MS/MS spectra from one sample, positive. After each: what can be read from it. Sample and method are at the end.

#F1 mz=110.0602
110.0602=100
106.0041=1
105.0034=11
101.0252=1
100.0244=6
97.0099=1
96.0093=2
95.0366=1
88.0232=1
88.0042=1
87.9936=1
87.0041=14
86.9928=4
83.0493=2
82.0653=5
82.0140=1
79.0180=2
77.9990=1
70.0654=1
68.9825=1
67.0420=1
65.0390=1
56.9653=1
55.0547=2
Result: Best ion formula, uncertain: C6H8NO+. A better scan would help confirm this. It comes off at 0.3 min.

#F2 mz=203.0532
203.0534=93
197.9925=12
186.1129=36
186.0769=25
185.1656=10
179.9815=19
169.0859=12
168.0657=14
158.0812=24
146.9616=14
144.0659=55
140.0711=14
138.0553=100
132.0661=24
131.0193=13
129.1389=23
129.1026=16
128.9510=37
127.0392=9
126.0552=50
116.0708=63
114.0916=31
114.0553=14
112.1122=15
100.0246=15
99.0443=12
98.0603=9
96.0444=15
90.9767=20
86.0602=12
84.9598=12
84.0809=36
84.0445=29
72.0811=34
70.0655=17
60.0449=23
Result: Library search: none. No confident formula. Small ions: 138.0553 C7H8NO2+, 126.0552 C6H8NO2+, 98.0603 C5H8NO+, 96.0444 C5H6NO+, 84.0445 C4H6NO+, 60.0449 C2H6NO+. It comes off at 0.3 min.

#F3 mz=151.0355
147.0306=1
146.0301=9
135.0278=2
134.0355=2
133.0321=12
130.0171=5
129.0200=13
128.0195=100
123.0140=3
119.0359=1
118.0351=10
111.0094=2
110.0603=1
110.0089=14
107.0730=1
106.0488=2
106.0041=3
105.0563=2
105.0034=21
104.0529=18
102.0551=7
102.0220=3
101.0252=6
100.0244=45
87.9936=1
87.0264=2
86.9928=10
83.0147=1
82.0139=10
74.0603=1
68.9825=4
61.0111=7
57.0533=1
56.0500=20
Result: Likely magnesium adduct ion: MgC5H7N2O2+. A better scan would help confirm this. Estimated probability 0.77. It comes off at 0.3 min.

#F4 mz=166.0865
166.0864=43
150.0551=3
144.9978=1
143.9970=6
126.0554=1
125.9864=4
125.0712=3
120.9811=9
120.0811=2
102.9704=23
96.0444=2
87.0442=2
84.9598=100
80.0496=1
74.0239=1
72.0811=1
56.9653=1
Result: Ion formula C9H12NO2+; adduct and structure open. Some main peaks are unassigned, so the spectrum may be mixed. It comes off at 0.3 min.

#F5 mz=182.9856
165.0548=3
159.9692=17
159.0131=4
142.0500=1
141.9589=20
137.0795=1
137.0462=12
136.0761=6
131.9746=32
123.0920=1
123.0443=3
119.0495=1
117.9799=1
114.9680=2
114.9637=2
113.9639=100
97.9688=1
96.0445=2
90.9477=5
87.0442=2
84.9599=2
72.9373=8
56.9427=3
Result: Reads as inorganic or metal-containing ion. Estimated probability 0.80. It comes off at 0.3 min.

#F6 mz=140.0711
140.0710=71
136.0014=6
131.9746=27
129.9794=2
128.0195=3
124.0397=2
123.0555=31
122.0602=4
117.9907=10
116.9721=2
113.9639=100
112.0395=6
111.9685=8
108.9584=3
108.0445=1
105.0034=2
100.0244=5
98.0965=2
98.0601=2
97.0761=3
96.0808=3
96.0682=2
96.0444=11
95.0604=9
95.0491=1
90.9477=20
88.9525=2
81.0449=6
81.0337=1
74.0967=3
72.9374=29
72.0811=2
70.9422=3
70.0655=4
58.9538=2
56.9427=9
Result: Best ion formula, uncertain: C7H10NO2+. This spectrum alone may not be enough to confirm it. Some main peaks are unassigned, so the spectrum may be mixed. It comes off at 0.3 min.

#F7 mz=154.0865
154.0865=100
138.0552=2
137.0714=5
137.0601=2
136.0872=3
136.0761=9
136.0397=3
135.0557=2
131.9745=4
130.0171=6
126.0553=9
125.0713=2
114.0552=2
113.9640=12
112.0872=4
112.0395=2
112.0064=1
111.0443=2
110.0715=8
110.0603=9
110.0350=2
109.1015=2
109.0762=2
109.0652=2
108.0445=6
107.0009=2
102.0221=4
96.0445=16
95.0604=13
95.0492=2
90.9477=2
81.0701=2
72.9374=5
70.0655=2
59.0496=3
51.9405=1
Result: Best ion formula, uncertain: C8H12NO2+. It comes off at 0.3 min.

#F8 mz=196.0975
196.0973=100 [C10H14NO3+ precursor]
187.0030=1
180.0655=2 [C9H10NO3+ (CH4 lost)]
179.1181=1
179.0900=2
179.0818=2
178.0865=18 [C10H12NO2+ (H2O lost)]
178.0500=1
168.0656=1 [C8H10NO3+ (C2H4 lost)]
161.0598=7 [C10H9O2+ (H2O + NH3 lost)]
155.9745=2
152.0708=6 [C8H10NO2+ (C2H4O lost)]
150.0916=5 [C9H12NO+ (CH2O2 lost)]
140.0347=2 [C6H6NO3+ (C4H8 lost)]
137.1077=2
136.0760=2 [C8H10NO+ (C2H4O2 lost)]
134.0602=1 [C8H8NO+ (C2H6O2 lost)]
130.0865=2 [C6H12NO2+ (C4H2O lost)]
126.0553=1 [C6H8NO2+ (C4H6O lost)]
125.0236=1 [C6H5O3+ (C4H9N lost)]
124.0396=4 [C6H6NO2+ (C4H8O lost)]
110.0602=2 [C6H8NO+ (C4H6O2 lost)]
107.0731=2
101.0598=4 [C5H9O2+ (C5H5NO lost)]
100.0757=2 [C5H10NO+ (C5H4O2 lost)]
99.0441=1 [C5H7O2+ (C5H7NO lost)]
96.0444=15 [C5H6NO+]
89.0598=3 [C4H9O2+]
87.0442=1 [C4H7O2+]
86.0966=3
86.0602=2 [C4H8NO+]
84.0809=3 [C5H10N+]
84.0445=3 [C4H6NO+]
83.0493=2 [C5H7O+]
70.0654=1 [C4H8N+]
55.0547=2 [C4H7+]
Result: Ion formula C10H14NO3+; adduct and structure open. A better scan would help confirm this. Estimated probability 0.94. It comes off at 0.3 min.

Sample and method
Species: Homo sapiens
Mass spectrometer: Q Exactive
Preparation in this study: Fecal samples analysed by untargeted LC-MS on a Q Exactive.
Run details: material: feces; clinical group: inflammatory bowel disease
Data set: IBD Stool Samples Metabolomics
Tags: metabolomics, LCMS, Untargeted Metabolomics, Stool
